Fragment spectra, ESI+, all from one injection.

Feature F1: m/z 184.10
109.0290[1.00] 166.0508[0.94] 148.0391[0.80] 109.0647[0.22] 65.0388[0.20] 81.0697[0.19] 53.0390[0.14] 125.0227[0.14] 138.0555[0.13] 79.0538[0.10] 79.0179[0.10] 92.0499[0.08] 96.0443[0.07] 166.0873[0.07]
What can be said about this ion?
Formula: undetermined. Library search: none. Elutes at 5.7 min.

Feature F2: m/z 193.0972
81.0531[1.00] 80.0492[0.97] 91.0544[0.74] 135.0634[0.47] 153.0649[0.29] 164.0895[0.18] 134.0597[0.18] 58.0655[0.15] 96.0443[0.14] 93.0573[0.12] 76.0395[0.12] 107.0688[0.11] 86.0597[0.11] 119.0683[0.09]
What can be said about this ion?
By mass alone: 134.0597 C8H8NO+, 96.0443 C5H6NO+, 91.0544 C7H7+, 86.0597 C4H8NO+, 80.0492 C5H6N+, 58.0655 C3H8N+. Formula: undetermined. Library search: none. Elutes at 5.8 min.

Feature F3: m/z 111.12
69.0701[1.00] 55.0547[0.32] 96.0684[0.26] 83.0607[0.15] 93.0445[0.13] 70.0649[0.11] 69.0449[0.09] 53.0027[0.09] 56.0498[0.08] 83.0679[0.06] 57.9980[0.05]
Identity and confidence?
Formula: undetermined. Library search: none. Elutes at 5.6 min.

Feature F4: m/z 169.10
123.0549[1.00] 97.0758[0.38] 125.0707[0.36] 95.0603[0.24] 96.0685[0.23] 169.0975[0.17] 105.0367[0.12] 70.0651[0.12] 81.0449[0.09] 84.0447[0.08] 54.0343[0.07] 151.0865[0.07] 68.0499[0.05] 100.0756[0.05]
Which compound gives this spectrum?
Formula: undetermined. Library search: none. Elutes at 5.7 min.

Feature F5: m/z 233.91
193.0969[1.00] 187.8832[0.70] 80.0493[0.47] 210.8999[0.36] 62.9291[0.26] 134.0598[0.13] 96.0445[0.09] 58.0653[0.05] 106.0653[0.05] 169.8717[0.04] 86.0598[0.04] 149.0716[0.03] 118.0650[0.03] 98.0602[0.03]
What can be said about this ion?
Reads as inorganic or metal-containing ion. This scan alone may not settle the call. Estimated probability 0.78. Elutes at 5.8 min.

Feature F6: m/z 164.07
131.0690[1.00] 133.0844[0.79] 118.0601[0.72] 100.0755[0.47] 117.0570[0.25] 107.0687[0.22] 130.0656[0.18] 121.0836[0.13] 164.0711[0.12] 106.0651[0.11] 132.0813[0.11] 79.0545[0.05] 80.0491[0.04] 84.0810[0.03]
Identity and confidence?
By mass alone: 130.0656 C9H8N+, 106.0651 C7H8N+, 100.0755 C5H10NO+, 79.0545 C6H7+. Formula: undetermined. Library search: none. Elutes at 5.9 min.

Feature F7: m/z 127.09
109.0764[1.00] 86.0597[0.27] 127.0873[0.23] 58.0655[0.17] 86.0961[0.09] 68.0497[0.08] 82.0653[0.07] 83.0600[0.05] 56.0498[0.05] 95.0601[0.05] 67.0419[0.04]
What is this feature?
Formula: undetermined. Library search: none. Elutes at 5.9 min.

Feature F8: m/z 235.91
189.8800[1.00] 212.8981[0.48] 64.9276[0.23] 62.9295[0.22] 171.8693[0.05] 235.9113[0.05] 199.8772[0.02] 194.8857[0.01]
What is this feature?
Reads as inorganic or metal-containing ion. Estimated probability 0.80. Elutes at 5.8 min.

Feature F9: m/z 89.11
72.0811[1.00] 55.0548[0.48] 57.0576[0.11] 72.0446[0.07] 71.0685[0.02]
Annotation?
Formula: undetermined. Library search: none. Elutes at 5.8 min.

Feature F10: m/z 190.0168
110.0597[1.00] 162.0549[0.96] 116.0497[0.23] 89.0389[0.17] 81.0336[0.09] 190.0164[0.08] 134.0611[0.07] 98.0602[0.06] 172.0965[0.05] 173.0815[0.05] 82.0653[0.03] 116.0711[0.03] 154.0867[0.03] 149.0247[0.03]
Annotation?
By mass alone: 110.0597 C6H8NO+, 98.0602 C5H8NO+, 81.0336 C5H5O+. Formula: undetermined. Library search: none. Elutes at 5.6 min.

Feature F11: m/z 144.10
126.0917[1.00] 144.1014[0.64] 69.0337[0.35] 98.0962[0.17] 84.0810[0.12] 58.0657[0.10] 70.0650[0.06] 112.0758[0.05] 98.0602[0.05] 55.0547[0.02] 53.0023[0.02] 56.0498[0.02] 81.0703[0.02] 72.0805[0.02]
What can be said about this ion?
By mass alone: 98.0962 C6H12N+, 70.0650 C4H8N+. Formula: undetermined. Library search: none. Elutes at 5.6 min.

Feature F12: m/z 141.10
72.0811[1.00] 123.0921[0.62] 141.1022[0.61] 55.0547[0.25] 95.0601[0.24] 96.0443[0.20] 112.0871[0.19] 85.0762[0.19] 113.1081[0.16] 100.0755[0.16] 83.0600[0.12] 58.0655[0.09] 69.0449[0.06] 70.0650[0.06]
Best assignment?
By mass alone: 112.0871 C5H10N3+, 95.0601 C5H7N2+, 85.0762 C4H9N2+, 83.0600 C4H7N2+, 72.0811 C4H10N+, 69.0449 C3H5N2+, 58.0655 C3H8N+. Formula: undetermined. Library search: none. Elutes at 5.8 min.

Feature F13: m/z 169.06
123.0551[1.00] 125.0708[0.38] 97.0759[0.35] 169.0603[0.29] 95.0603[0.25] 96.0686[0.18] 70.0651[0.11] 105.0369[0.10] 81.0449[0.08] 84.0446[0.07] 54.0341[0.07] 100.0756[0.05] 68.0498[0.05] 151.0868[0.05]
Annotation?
By mass alone: 125.0708 C6H9N2O+, 123.0551 C6H7N2O+, 100.0756 C5H10NO+, 97.0759 C5H9N2+, 95.0603 C5H7N2+, 84.0446 C4H6NO+, 81.0449 C4H5N2+, 70.0651 C4H8N+, 68.0498 C4H6N+, 54.0341 C3H4N+. Formula: undetermined. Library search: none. Elutes at 5.7 min.

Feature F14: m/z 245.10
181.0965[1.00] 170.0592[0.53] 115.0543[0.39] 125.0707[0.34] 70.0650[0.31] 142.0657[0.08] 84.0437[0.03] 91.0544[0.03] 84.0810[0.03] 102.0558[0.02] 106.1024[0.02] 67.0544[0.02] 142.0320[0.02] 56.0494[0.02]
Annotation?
By mass alone: 125.0707 C6H9N2O+, 115.0543 C9H7+, 70.0650 C4H8N+. Formula: undetermined. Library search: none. Elutes at 5.8 min.

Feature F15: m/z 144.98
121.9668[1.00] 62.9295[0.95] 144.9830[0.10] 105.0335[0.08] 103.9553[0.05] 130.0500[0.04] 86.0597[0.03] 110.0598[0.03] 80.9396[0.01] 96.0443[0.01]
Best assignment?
Reads as inorganic or metal-containing ion. Estimated probability 0.80. Elutes at 5.8 min.

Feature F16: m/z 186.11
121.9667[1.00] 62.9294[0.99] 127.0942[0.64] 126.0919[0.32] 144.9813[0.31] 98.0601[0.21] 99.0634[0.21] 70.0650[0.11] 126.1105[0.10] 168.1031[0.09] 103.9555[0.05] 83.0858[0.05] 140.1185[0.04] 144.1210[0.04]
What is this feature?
Formula: undetermined. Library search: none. Elutes at 5.9 min.

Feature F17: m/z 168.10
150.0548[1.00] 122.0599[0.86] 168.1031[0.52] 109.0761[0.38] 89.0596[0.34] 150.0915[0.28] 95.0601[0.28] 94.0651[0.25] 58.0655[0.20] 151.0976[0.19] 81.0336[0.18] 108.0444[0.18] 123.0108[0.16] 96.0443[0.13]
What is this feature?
By mass alone: 151.0976 C7H11N4+, 122.0599 C7H8NO+, 109.0761 C6H9N2+, 108.0444 C6H6NO+, 96.0443 C5H6NO+, 95.0601 C5H7N2+, 94.0651 C6H8N+, 89.0596 C4H9O2+, 81.0336 C5H5O+, 58.0655 C3H8N+. Formula: undetermined. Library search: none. Elutes at 5.5 min.

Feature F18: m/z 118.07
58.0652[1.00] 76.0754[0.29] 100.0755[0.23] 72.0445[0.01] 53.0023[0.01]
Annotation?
By mass alone: 58.0652 C3H8N+. Formula: undetermined. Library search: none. Elutes at 5.6 min.

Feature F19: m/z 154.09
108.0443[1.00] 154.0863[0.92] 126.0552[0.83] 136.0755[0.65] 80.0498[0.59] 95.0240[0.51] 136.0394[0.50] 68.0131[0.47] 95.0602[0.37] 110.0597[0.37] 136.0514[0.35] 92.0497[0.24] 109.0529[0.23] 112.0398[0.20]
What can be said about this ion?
Formula: undetermined. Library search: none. Elutes at 5.6 min.

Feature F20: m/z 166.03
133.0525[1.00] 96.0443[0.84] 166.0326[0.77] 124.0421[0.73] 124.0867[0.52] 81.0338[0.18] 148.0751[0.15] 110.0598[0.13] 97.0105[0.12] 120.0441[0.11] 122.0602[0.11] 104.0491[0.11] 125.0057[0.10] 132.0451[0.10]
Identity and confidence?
By mass alone: 120.0441 C7H6NO+, 104.0491 C7H6N+. Formula: undetermined. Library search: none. Elutes at 5.7 min.

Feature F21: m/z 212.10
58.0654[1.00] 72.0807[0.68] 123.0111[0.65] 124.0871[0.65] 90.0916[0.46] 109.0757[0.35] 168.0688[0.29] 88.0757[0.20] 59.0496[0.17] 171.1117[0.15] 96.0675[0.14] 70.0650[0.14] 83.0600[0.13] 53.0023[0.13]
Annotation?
By mass alone: 90.0916 C4H12NO+, 88.0757 C4H10NO+, 83.0600 C4H7N2+, 72.0807 C4H10N+, 70.0650 C4H8N+, 58.0654 C3H8N+. Formula: undetermined. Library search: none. Elutes at 5.8 min.

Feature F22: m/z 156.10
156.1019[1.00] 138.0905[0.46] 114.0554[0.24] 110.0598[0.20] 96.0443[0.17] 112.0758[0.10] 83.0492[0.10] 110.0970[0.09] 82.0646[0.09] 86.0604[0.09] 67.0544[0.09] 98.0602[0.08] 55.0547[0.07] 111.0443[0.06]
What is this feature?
By mass alone: 112.0758 C6H10NO+, 110.0598 C6H8NO+, 98.0602 C5H8NO+, 96.0443 C5H6NO+, 86.0604 C4H8NO+. Formula: undetermined. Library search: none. Elutes at 5.8 min.

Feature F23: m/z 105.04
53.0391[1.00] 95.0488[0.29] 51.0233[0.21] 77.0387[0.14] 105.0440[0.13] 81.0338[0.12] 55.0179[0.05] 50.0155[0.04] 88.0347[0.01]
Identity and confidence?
Formula: undetermined. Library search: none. Elutes at 5.7 min.

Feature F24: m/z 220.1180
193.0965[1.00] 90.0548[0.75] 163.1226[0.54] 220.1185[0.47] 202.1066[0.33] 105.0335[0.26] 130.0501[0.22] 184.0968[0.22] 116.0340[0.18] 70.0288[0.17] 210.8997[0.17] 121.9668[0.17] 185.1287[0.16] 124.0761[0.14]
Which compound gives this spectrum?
By mass alone: 130.0501 C5H8NO3+, 116.0340 C4H6NO3+, 90.0548 C3H8NO2+, 70.0288 C3H4NO+. Formula: undetermined. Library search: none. Elutes at 5.9 min.

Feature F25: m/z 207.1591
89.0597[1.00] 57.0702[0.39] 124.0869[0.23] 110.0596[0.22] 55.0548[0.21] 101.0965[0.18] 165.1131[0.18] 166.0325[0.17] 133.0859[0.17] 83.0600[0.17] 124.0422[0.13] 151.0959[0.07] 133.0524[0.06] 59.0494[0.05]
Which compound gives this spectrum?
By mass alone: 165.1131 C8H13N4+, 133.0859 C6H13O3+, 124.0869 C6H10N3+, 101.0965 C6H13O+, 89.0597 C4H9O2+, 83.0600 C4H7N2+, 57.0702 C4H9+. Formula: undetermined. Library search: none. Elutes at 5.9 min.

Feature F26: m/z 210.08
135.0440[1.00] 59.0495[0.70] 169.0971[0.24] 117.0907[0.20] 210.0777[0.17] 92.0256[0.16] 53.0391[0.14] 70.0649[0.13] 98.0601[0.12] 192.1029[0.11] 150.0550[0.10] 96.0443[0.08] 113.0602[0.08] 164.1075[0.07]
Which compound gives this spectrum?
By mass alone: 117.0907 C6H13O2+, 70.0649 C4H8N+, 59.0495 C3H7O+, 53.0391 C4H5+. Formula: undetermined. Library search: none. Elutes at 5.5 min.

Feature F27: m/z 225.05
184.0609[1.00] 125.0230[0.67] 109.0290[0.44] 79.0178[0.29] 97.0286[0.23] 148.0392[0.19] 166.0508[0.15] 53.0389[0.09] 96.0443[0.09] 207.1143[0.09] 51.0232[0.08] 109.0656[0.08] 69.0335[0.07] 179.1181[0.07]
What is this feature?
By mass alone: 125.0230 C6H5O3+, 97.0286 C5H5O2+, 96.0443 C5H6NO+, 79.0178 C5H3O+, 69.0335 C4H5O+, 53.0389 C4H5+, 51.0232 C4H3+. Formula: undetermined. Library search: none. Elutes at 5.8 min.

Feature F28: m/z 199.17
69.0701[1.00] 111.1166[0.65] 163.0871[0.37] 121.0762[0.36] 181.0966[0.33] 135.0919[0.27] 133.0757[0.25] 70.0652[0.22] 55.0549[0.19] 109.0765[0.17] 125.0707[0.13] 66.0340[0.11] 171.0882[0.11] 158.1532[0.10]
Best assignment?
By mass alone: 111.1166 C8H15+, 69.0701 C5H9+. Formula: undetermined. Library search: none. Elutes at 5.8 min.

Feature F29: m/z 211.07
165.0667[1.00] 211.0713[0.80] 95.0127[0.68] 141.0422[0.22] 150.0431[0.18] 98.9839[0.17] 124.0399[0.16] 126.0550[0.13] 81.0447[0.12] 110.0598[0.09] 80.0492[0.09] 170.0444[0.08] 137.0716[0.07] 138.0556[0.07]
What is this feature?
By mass alone: 126.0550 C6H8NO2+, 110.0598 C6H8NO+, 95.0127 C5H3O2+, 81.0447 C4H5N2+, 80.0492 C5H6N+. Formula: undetermined. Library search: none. Elutes at 5.9 min.

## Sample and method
Source: Homo sapiens
Instrument: Q Exactive
Extract: chloroform/methanol/water (1:3:1)
Method: pHILIC, Q Exactive, positive mode MS/MS
Material: urine
Clinical group: resistant hypertension patients
Smoking: Smoker
Data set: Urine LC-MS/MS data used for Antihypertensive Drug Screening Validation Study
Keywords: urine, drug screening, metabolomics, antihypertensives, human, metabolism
